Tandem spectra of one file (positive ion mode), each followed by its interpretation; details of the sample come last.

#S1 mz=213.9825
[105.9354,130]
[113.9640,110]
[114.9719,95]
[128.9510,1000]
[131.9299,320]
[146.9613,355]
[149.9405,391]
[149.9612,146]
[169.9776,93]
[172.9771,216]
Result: Likely inorganic or metal-containing ion. (p = 0.80). Elutes at 864 s.

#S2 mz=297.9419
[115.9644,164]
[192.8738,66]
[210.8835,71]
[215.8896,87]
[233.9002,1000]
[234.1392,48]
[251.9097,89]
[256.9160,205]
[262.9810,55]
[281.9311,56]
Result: Likely inorganic or metal-containing ion. (p = 0.65). Elutes at 857 s.

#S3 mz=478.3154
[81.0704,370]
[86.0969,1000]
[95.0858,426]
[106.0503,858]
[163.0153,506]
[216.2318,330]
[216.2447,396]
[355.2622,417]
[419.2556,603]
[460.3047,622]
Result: Best ion formula, uncertain: C27H44NO6+. Elutes at 858 s.

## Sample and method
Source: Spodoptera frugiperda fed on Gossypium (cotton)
Mass spectrometer: Q Exactive
Preparation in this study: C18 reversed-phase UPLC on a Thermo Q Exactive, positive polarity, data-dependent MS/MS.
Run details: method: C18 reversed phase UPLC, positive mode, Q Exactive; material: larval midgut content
Project: Massive Cotton pos gutcontent faeces
Repository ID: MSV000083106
